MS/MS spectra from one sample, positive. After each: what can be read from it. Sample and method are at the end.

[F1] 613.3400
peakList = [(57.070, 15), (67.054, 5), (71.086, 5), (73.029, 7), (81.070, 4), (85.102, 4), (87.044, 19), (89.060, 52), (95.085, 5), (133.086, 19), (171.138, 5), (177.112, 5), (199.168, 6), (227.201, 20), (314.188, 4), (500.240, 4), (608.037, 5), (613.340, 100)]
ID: [M+Na]+ of C26H54O14, probably HO-PEG13-OH, OCCOCCOCCOCCOCCOCCOCCOCCOCCOCCOCCOCCOCCO. Class: Organooxygen compounds. This ion alone may not settle the call. Confidence 0.90. RT = 521 s.
Fragment ions: 613.340: C26H54NaO14+ precursor; 227.201: C14H27O2+; 171.138: C10H19O2+; 95.085: C7H11+; 89.060: C4H9O2+ (piece *CCOCCO); 87.044: C4H7O2+; 85.102: C6H13+; 81.070: C6H9+; 73.029: C3H5O2+; 71.086: C5H11+; 67.054: C5H7+; 57.070: C4H9+

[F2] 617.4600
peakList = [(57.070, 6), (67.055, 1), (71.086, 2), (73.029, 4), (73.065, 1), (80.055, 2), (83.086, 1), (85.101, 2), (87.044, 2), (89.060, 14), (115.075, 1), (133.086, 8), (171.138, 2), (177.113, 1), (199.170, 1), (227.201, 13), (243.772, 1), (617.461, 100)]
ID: Likely formula C32H66O9 ([M+Na]+, ion C32H66NaO9+). This ion alone may not settle the call. Confidence 0.81. RT = 515 s.
Fragment ions: 617.461: C32H66NaO9+ precursor; 227.201: C14H27O2+; 199.170: C12H23O2+; 171.138: C10H19O2+; 115.075: C6H11O2+; 87.044: C4H7O2+; 85.101: C6H13+; 83.086: C6H11+; 73.065: C4H9O+; 73.029: C3H5O2+; 71.086: C5H11+; 67.055: C5H7+; 57.070: C4H9+

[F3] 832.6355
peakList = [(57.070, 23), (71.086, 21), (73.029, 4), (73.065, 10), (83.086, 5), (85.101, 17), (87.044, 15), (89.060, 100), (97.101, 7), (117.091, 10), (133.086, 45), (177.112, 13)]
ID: Tentatively CCCCCCCCCCCCCCCCOCCOCCOCCOCCOCCOCCOCCOCCOCCOCCOCCOCCOCCO or a related isomer (C42H86O14, [M+NH4]+). Class: Organooxygen compounds. Confidence 0.56. RT = 506 s.
Candidates for C42H86O14 [M+NH4]+, with the chance of each: CCCCCCCCCCCCCCCCOCCOCCOCCOCCOCCOCCOCCOCCOCCOCCOCCOCCOCCO (0.56); none of these (0.44)
Fragment ions: 117.091: C6H13O2+; 97.101: C7H13+; 89.060: C4H9O2+; 87.044: C4H7O2+; 85.101: C6H13+; 83.086: C6H11+; 73.065: C4H9O+; 73.029: C3H5O2+; 71.086: C5H11+; 57.070: C4H9+

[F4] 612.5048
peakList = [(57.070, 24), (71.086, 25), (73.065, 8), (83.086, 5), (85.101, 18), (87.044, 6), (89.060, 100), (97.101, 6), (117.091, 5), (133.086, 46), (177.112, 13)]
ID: Tentatively CCCCCCCCCCCCOCCOCCOCCOCCOCCOCCOCCOCCOCCCC or a related isomer (C32H66O9, [M+NH4]+). Class: Organooxygen compounds. Confidence 0.64. RT = 515 s.
Candidates for C32H66O9 [M+NH4]+, with the chance of each: CCCCCCCCCCCCOCCOCCOCCOCCOCCOCCOCCOCCOCCCC (0.64); CCCCCCCCCCCCCCCCOCCOCCOCCOCCOCCOCCOCCOCCO (0.04); none of these (0.32)
Fragment ions: 117.091: C6H13O2+; 97.101: C7H13+; 87.044: C4H7O2+; 85.101: C6H13+; 83.086: C6H11+; 73.065: C4H9O+; 71.086: C5H11+; 57.070: C4H9+

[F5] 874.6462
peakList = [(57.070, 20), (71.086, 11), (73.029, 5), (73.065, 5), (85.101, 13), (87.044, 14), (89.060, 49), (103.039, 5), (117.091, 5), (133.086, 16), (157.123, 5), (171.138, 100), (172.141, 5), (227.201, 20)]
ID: Best ion formula, uncertain: C44H92NO15+. This ion alone may not settle the call. Confidence 0.52. RT = 510 s.
Fragment ions: 227.201: C14H27O2+; 171.138: C10H19O2+; 157.123: C9H17O2+; 117.091: C6H13O2+; 103.039: C4H7O3+; 89.060: C4H9O2+; 87.044: C4H7O2+; 85.101: C6H13+; 73.065: C4H9O+; 73.029: C3H5O2+; 71.086: C5H11+; 57.070: C4H9+

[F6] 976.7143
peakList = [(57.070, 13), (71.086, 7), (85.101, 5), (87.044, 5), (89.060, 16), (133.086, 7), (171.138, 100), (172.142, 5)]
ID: Fragments with one fitting formula: 171.138 C10H19O2+, 89.060 C4H9O2+, 85.101 C6H13+, 71.086 C5H11+, 57.070 C4H9+. No formula scored well. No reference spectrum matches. RT = 520 s

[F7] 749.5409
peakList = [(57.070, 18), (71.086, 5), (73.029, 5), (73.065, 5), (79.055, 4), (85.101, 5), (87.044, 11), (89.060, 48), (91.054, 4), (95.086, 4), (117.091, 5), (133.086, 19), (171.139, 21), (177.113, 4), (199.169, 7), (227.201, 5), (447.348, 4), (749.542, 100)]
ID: Likely formula C38H78O12 ([M+Na]+, ion C38H78NaO12+). This ion alone may not settle the call. Confidence 0.71. RT = 510 s.
Fragment ions: 749.542: C38H78NaO12+ precursor; 227.201: C14H27O2+; 199.169: C12H23O2+; 171.139: C10H19O2+; 117.091: C6H13O2+; 95.086: C7H11+; 91.054: C7H7+; 89.060: C4H9O2+; 87.044: C4H7O2+; 85.101: C6H13+; 79.055: C6H7+; 73.065: C4H9O+; 73.029: C3H5O2+; 71.086: C5H11+; 57.070: C4H9+

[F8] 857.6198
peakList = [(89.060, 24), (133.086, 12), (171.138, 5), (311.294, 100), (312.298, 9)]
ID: Best ion formula, uncertain: C44H89O15+. Confidence 0.73. RT = 522 s.
Fragment ions: 311.294: C20H39O2+; 171.138: C10H19O2+; 89.060: C4H9O2+

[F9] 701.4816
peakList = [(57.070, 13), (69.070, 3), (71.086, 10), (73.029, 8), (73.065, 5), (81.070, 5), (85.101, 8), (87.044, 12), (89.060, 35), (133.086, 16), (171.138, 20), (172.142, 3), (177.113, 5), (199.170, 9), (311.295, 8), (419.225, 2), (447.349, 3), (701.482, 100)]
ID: Tentatively CCCCCCCCC=CCCCCCCCC(=O)OCCOCCOCCOCCOCCOCCOCCOCCOCCO or a related isomer (C36H70O11, [M+Na]+). This ion alone may not settle the call. Confidence 0.53. RT = 502 s.
Fragment ions: 701.482: C36H70NaO11+ precursor; 419.225: C18H36NaO9+; 311.295: C20H39O2+; 199.170: C12H23O2+; 171.138: C10H19O2+; 89.060: C4H9O2+; 87.044: C4H7O2+; 85.101: C6H13+; 81.070: C6H9+; 73.065: C4H9O+; 73.029: C3H5O2+; 71.086: C5H11+; 69.070: C5H9+; 57.070: C4H9+

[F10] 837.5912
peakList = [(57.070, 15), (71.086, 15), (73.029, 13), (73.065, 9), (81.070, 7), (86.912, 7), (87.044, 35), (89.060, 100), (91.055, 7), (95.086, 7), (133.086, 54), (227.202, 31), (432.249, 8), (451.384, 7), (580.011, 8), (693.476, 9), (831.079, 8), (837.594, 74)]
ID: Tentatively CCCCCCCCCCCCCCCCOCCOCCOCCOCCOCCOCCOCCOCCOCCOCCOCCOCCOCCO or a related isomer (C42H86O14, [M+Na]+). Class: Organooxygen compounds. This ion alone may not settle the call. Confidence 0.52. RT = 506 s.
Fragment ions: 837.594: C42H86NaO14+ precursor; 693.476: C34H70NaO12+; 227.202: C14H27O2+; 95.086: C7H11+; 91.055: C7H7+; 89.060: C4H9O2+; 87.044: C4H7O2+; 81.070: C6H9+; 73.065: C4H9O+; 73.029: C3H5O2+; 71.086: C5H11+; 57.070: C4H9+

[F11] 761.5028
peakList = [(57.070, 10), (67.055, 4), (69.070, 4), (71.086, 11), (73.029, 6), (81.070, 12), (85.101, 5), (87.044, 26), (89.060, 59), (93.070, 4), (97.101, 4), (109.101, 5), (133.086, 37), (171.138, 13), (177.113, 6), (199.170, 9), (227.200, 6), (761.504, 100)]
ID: Likely formula C38H74O13 ([M+Na]+, ion C38H74NaO13+). This ion alone may not settle the call. Confidence 0.78. RT = 497 s.
Fragment ions: 761.504: C38H74NaO13+ precursor; 227.200: C14H27O2+; 199.170: C12H23O2+; 171.138: C10H19O2+; 109.101: C8H13+; 97.101: C7H13+; 93.070: C7H9+; 89.060: C4H9O2+; 87.044: C4H7O2+; 85.101: C6H13+; 81.070: C6H9+; 73.029: C3H5O2+; 71.086: C5H11+; 69.070: C5H9+; 67.055: C5H7+; 57.070: C4H9+

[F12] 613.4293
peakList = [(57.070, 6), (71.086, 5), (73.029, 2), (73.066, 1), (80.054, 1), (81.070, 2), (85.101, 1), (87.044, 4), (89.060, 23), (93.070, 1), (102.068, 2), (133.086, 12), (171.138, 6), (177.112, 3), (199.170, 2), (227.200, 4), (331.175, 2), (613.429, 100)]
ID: Best ion formula, uncertain: C32H62NaO9+. This ion alone may not settle the call. Confidence 0.66. RT = 501 s.
Fragment ions: 613.429: C32H62NaO9+ precursor; 331.175: C16H27O7+; 227.200: C14H27O2+; 199.170: C12H23O2+; 171.138: C10H19O2+; 93.070: C7H9+; 87.044: C4H7O2+; 85.101: C6H13+; 81.070: C6H9+; 73.066: C4H9O+; 73.029: C3H5O2+; 71.086: C5H11+; 57.070: C4H9+

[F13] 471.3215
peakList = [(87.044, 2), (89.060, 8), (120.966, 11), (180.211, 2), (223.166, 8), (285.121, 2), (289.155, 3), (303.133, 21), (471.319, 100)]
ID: Fragments with one fitting formula: 89.060 C4H9O2+, 87.044 C4H7O2+. No formula scored well. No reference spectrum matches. RT = 498 s

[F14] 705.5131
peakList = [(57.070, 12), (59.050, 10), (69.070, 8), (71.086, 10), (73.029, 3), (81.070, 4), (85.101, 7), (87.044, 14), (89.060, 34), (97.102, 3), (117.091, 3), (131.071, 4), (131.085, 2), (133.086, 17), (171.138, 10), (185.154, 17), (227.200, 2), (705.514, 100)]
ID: Tentatively CCCCCCCCCCCCCCCCOCCOCCOCCOCCOCCOCCOCCOCCOCCOCCO or a related isomer (C36H74O11, [M+Na]+). This ion alone may not settle the call. Confidence 0.50. RT = 512 s.
Fragment ions: 705.514: C36H74NaO11+ precursor; 227.200: C14H27O2+; 185.154: C11H21O2+; 171.138: C10H19O2+; 131.085: C10H11+; 131.071: C6H11O3+; 117.091: C6H13O2+; 97.102: C7H13+; 89.060: C4H9O2+; 87.044: C4H7O2+; 85.101: C6H13+; 81.070: C6H9+; 73.029: C3H5O2+; 71.086: C5H11+; 69.070: C5H9+; 59.050: C3H7O+; 57.070: C4H9+

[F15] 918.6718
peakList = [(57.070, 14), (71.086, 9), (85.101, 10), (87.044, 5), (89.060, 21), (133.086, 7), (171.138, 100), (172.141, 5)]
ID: Fragments with one fitting formula: 171.138 C10H19O2+, 89.060 C4H9O2+, 87.044 C4H7O2+, 85.101 C6H13+, 71.086 C5H11+, 57.070 C4H9+. No formula scored well. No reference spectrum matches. RT = 505 s

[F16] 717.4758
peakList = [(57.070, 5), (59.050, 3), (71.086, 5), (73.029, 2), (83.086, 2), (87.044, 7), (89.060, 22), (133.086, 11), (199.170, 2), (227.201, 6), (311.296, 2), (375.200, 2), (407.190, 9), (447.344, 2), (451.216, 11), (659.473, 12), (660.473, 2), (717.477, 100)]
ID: Tentatively CCCCCCCCCCCCCCCCCC(=O)OCCOCCOCCOCCOCCOCCOCCOCCOCC(=O)O or a related isomer (C36H70O12, [M+Na]+). This ion alone may not settle the call. Confidence 0.66. RT = 523 s.
Fragment ions: 717.477: C36H70NaO12+ precursor; 451.216: C18H36NaO11+; 447.344: C26H48NaO4+; 407.190: C16H32NaO10+; 375.200: C16H32NaO8+; 227.201: C14H27O2+; 199.170: C12H23O2+; 89.060: C4H9O2+; 87.044: C4H7O2+; 83.086: C6H11+; 73.029: C3H5O2+; 71.086: C5H11+; 59.050: C3H7O+; 57.070: C4H9+

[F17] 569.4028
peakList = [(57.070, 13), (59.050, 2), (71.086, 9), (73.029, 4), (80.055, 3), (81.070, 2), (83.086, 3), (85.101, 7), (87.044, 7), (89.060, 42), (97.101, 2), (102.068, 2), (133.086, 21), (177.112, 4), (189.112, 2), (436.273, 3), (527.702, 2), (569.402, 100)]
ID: Likely formula C30H58O8 ([M+Na]+, ion C30H58NaO8+). This ion alone may not settle the call. Confidence 0.73. RT = 504 s.
Fragment ions: 569.402: C30H58NaO8+ precursor; 189.112: C9H17O4+; 97.101: C7H13+; 87.044: C4H7O2+; 85.101: C6H13+; 83.086: C6H11+; 81.070: C6H9+; 73.029: C3H5O2+; 71.086: C5H11+; 59.050: C3H7O+; 57.070: C4H9+

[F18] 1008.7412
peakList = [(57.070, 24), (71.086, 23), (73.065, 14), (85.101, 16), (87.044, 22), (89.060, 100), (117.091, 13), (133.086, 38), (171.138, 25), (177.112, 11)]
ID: Tentatively CCCCCCCCCCCCCCCCOCCOCCOCCOCCOCCOCCOCCOCCOCCOCCOCCOCCOCCOCCOCCOCCOCCO or a related isomer (C50H102O18, [M+NH4]+). Confidence 0.52. RT = 499 s.
Candidates for C50H102O18 [M+NH4]+, with the chance of each: CCCCCCCCCCCCCCCCOCCOCCOCCOCCOCCOCCOCCOCCOCCOCCOCCOCCOCCOCCOCCOCCOCCO (0.52); none of these (0.48)
Fragment ions: 171.138: C10H19O2+; 117.091: C6H13O2+; 89.060: C4H9O2+; 87.044: C4H7O2+; 85.101: C6H13+; 73.065: C4H9O+; 71.086: C5H11+; 57.070: C4H9+

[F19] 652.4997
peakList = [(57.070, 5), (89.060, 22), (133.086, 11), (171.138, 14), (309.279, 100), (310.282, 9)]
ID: Tentatively CCCCCCCCC=CCCCCCCCC(=O)OCCOCCOCCOCCOCCOCCOCCOCCO or a related isomer (C34H66O10, [M+NH4]+). Class: Fatty Acyls. Confidence 0.58. RT = 499 s.
Candidates for C34H66O10 [M+NH4]+, with the chance of each: CCCCCCCCC=CCCCCCCCC(=O)OCCOCCOCCOCCOCCOCCOCCOCCO (0.58); none of these (0.42)
Fragment ions: 309.279: C20H37O2+; 171.138: C10H19O2+; 57.070: C4H9+

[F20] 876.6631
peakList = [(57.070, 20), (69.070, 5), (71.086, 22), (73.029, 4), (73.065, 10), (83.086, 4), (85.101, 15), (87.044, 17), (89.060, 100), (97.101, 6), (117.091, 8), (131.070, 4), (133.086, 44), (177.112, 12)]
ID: Tentatively CCCCCCCCCCCCCCCCOCCOCCOCCOCCOCCOCCOCCOCCOCCOCCOCCOCCOCCOCCO or a related isomer (C44H90O15, [M+NH4]+). Class: Organooxygen compounds. Confidence 0.60. RT = 505 s.
Candidates for C44H90O15 [M+NH4]+, with the chance of each: CCCCCCCCCCCCCCCCOCCOCCOCCOCCOCCOCCOCCOCCOCCOCCOCCOCCOCCOCCO (0.60); none of these (0.40)
Fragment ions: 131.070: C6H11O3+; 117.091: C6H13O2+; 97.101: C7H13+; 89.060: C4H9O2+; 87.044: C4H7O2+; 85.101: C6H13+; 83.086: C6H11+; 73.065: C4H9O+; 73.029: C3H5O2+; 71.086: C5H11+; 69.070: C5H9+; 57.070: C4H9+

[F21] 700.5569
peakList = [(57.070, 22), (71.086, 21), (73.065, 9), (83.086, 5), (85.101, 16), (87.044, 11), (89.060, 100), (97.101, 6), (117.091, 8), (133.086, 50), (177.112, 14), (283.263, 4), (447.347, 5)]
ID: Tentatively CCCCCCCCCCCCCCCCOCCOCCOCCOCCOCCOCCOCCOCCOCCOCCO or a related isomer (C36H74O11, [M+NH4]+). Class: Organooxygen compounds. Confidence 0.51. RT = 512 s.
Candidates for C36H74O11 [M+NH4]+, with the chance of each: CCCCCCCCCCCCCCCCOCCOCCOCCOCCOCCOCCOCCOCCOCCOCCO (0.51); none of these (0.49)
Fragment ions: 283.263: C18H35O2+; 117.091: C6H13O2+; 97.101: C7H13+; 89.060: C4H9O2+; 87.044: C4H7O2+; 85.101: C6H13+; 83.086: C6H11+; 73.065: C4H9O+; 71.086: C5H11+; 57.070: C4H9+

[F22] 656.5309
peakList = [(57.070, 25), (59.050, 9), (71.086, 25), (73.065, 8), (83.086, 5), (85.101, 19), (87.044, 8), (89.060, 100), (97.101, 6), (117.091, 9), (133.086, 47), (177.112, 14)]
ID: [M+NH4]+ of C34H70O10; probably CCCCCCCCCCCCCCCCOCCOCCOCCOCCOCCOCCOCCOCCOCCO or a near isomer. Class: Organooxygen compounds. Confidence 0.71. RT = 513 s.
Candidates for C34H70O10 [M+NH4]+, with the chance of each: CCCCCCCCCCCCCCCCOCCOCCOCCOCCOCCOCCOCCOCCOCCO (0.71); none of these (0.29)
Fragment ions: 117.091: C6H13O2+; 97.101: C7H13+; 87.044: C4H7O2+; 85.101: C6H13+; 83.086: C6H11+; 73.065: C4H9O+; 71.086: C5H11+; 59.050: C3H7O+; 57.070: C4H9+

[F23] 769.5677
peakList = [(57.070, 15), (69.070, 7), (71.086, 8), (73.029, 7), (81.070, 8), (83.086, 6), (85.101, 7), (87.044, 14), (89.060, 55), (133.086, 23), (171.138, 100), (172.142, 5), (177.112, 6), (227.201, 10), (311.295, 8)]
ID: Tentatively CCCCCCCCCCCCCCCCCC(=O)OCCOCCOCCOCCOCCOCCOCCOCCOCCOCCOCCO or a related isomer (C40H80O13, [M+H]+). This scan alone may not settle the call. Confidence 0.59. RT = 515 s.
Candidates for C40H80O13 [M+H]+, with the chance of each: CCCCCCCCCCCCCCCCCC(=O)OCCOCCOCCOCCOCCOCCOCCOCCOCCOCCOCCO (0.59); none of these (0.41)
Fragment ions: 311.295: C20H39O2+; 227.201: C14H27O2+; 171.138: C10H19O2+; 89.060: C4H9O2+; 87.044: C4H7O2+; 85.101: C6H13+; 83.086: C6H11+; 81.070: C6H9+; 73.029: C3H5O2+; 71.086: C5H11+; 69.070: C5H9+; 57.070: C4H9+

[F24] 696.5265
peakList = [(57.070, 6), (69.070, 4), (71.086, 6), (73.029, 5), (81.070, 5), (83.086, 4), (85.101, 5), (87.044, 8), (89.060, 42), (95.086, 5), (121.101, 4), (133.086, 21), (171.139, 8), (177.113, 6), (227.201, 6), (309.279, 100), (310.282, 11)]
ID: Tentatively CCCCCCCCC=CCCCCCCCC(=O)OCCOCCOCCOCCOCCOCCOCCOCCOCCO or a related isomer (C36H70O11, [M+NH4]+). Class: Fatty Acyls. Confidence 0.63. RT = 503 s.
Candidates for C36H70O11 [M+NH4]+, with the chance of each: CCCCCCCCC=CCCCCCCCC(=O)OCCOCCOCCOCCOCCOCCOCCOCCOCCO (0.63); none of these (0.37)
Fragment ions: 309.279: C20H37O2+; 227.201: C14H27O2+; 171.139: C10H19O2+; 121.101: C9H13+; 95.086: C7H11+; 89.060: C4H9O2+; 87.044: C4H7O2+; 85.101: C6H13+; 83.086: C6H11+; 81.070: C6H9+; 73.029: C3H5O2+; 71.086: C5H11+; 69.070: C5H9+; 57.070: C4H9+

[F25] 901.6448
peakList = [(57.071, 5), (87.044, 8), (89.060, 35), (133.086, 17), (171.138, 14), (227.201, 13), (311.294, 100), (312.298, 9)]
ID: Best ion formula, uncertain: C46H93O16+. Confidence 0.62. RT = 521 s.
Candidates for C46H92O16 [M+H]+, with the chance of each: CCCCCCCCCCCCCCCCCC(=O)OCCOCCOCCOCCOCCOCCOCCOCCOCCOCCOCCOCCOCCOCCO (0.49); none of these (0.51)
Fragment ions: 311.294: C20H39O2+; 227.201: C14H27O2+; 171.138: C10H19O2+; 89.060: C4H9O2+; 87.044: C4H7O2+; 57.071: C4H9+

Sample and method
Organism: Homo sapiens
Instrument: Q Exactive
Preparation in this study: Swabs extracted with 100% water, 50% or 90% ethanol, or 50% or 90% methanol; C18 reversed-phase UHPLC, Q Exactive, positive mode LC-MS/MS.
Sample: swab type: S1; material: feces; method: C18 RP-UHPLC Q Exactive positive; extract: 100% water
Data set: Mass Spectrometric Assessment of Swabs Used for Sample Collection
Tags: Swab, metabolomics, GNPS, feces
